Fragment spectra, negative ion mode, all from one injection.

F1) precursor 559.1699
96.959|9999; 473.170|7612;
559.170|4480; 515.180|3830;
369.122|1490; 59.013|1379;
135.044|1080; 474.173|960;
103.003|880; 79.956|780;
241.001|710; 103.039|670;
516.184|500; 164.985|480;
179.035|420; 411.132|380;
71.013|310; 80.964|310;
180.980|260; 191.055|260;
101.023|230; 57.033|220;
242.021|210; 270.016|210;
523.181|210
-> Neutral losses: CO2 to 515.180, C3H2O3 to 473.170. Collision energy 27.5.

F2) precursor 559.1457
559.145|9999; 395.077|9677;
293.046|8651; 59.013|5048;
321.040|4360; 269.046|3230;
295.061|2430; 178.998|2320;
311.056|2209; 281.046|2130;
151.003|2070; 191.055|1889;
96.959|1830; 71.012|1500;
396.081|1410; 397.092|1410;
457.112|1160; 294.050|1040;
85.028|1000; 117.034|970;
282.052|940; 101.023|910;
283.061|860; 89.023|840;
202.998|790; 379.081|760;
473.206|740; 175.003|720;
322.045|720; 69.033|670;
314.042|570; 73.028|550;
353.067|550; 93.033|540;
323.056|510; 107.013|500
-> Likely cassiaoccidentalin A, CC1OC(c2c(O)cc3oc(-c4ccc(O)cc4)cc(=O)c3c2O)C(OC2OC(C)C(O)C(O)C2O)C(=O)C1O or a close isomer (C27H28O13, [M-H]-). Estimated probability 0.74. Collision energy 27.5.
Possible structures for C27H28O13 [M-H]- (probability): 0.32 cassiaoccidentalin A, CC1OC(c2c(O)cc3oc(-c4ccc(O)cc4)cc(=O)c3c2O)C(OC2OC(C)C(O)C(O)C2O)C(=O)C1O | 0.14 Apimaysin, CC1OC(c2c(O)cc3oc(-c4ccc(O)cc4)cc(=O)c3c2O)C(OC2OC(C)C(O)C(O)C2O)C(O)C1=O | 0.07 CC1OC(c2c(O)cc(O)c3c(=O)cc(-c4ccc(O)cc4)oc23)C(OC2OC(C)C(O)C(O)C2O)C(=O)C1O | 0.47 something else

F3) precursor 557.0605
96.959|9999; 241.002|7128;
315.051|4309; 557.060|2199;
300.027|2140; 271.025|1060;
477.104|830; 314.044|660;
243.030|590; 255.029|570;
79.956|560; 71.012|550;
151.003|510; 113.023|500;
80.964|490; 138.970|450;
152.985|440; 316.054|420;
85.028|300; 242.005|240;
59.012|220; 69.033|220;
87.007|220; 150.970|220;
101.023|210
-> Fragment formulas: 315.051 C16H11O7-, 241.002 C6H9O8S-. The ion is C22H21O15S-. Estimated probability 0.91. Collision energy 27.5.

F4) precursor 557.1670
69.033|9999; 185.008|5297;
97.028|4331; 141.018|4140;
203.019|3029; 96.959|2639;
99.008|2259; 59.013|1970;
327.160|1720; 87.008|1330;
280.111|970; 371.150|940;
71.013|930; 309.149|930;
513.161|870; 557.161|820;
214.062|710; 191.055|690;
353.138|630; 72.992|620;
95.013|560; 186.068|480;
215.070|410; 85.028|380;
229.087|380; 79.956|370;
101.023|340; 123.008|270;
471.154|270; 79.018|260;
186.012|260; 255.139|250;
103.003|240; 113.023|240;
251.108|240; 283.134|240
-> Formula candidates: C29H25N4O8- 0.13. Collision energy 27.5.

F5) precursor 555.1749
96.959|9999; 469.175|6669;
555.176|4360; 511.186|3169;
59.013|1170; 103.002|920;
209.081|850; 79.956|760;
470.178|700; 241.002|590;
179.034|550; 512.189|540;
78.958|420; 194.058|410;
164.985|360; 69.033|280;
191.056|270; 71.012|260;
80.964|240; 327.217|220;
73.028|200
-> Neutral losses: CO2 to 511.186, C3H2O3 to 469.175. Collision energy 27.5.

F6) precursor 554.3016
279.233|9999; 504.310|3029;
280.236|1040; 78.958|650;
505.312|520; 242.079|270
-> Likely the lipid LPC 18:2 (C26H50NO7P, [M+Cl]-). Estimated probability 0.71. Collision energy 27.5.

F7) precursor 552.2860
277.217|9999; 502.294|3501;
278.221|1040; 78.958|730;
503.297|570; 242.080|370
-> Tentatively the lipid LPC 18:3 (C26H48NO7P, [M+Cl]-). Estimated probability 0.60. Collision energy 27.5.

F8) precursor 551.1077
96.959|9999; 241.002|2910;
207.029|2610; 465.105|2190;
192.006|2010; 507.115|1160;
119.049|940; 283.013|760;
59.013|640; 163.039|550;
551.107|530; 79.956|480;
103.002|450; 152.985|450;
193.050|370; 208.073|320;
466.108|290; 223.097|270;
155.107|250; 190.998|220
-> Assigned ions: 241.002 C6H9O8S-, 207.029 C10H7O5-. Best ion formula, uncertain: C21H27O15S-. Collision energy 27.5.

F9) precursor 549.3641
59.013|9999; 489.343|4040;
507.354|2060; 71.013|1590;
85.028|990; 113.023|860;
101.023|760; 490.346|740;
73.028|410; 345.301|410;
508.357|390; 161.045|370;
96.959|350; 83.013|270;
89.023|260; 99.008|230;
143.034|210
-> Neutral losses: C2H2O to 507.354, C2H4O2 to 489.343. Collision energy 27.5.

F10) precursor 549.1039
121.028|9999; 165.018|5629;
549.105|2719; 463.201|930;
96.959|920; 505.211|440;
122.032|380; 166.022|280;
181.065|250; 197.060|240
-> Formula candidates: C24H20F3N4O6S- 0.10. Collision energy 27.5.

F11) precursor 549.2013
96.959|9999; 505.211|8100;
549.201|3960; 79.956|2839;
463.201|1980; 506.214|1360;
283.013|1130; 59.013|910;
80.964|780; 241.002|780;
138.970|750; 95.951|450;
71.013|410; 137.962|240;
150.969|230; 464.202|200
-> Neutral losses: C3H2O3 to 463.201. Assigned ions: 505.211 C23H37O10S-, 463.201 C21H35O9S-, 283.013 C8H11O9S-. C24H37O12S-; most likely C24H38O12S as [M-H]-. No structure assigned. Collision energy 27.5.

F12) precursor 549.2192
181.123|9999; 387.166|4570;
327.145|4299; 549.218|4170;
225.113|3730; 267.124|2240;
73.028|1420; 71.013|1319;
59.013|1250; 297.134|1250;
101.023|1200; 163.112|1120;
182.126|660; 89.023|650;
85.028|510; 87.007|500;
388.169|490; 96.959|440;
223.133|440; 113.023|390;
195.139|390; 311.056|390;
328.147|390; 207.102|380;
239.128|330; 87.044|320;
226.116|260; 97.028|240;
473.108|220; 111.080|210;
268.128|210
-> Formula candidates: C25H33N4O10- 0.09. Collision energy 27.5.

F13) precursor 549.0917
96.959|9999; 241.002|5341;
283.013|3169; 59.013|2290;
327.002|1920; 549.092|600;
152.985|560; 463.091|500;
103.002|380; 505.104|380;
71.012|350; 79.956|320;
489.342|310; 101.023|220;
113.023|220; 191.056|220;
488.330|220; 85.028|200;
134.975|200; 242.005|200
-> Peaks explained: 463.091 C18H23O12S-, 327.002 C9H11O11S-, 283.013 C8H11O9S-, 241.002 C6H9O8S-. C21H25O15S-; most likely C21H26O15S as [M-H]-. No structure assigned. Collision energy 27.5.

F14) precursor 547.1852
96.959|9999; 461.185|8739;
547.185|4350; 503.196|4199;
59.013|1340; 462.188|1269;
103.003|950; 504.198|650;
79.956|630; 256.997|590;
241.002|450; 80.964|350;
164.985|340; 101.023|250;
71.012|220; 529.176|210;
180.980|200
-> Neutral losses: CO2 to 503.196, C3H2O3 to 461.185. Collision energy 27.5.

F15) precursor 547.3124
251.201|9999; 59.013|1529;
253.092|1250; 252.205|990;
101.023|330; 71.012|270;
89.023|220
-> Assigned ions: 253.092 C9H17O8-, 251.201 C16H27O2-. Best ion formula, uncertain: C27H47O11-. Estimated probability 0.72. Collision energy 27.5.

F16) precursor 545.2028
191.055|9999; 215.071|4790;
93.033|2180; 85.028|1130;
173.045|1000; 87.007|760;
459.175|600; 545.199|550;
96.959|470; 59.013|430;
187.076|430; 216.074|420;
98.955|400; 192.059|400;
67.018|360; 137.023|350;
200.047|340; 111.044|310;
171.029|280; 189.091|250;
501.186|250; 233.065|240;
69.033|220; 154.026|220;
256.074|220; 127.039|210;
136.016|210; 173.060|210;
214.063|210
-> Unassigned. Collision energy 27.5.

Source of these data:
Species named by the depositors: Oenanthe javanica
Instrument: Q Exactive
Data set: Reference metabolome of Oenanthe javanica, several tissues, redundant spectra removed
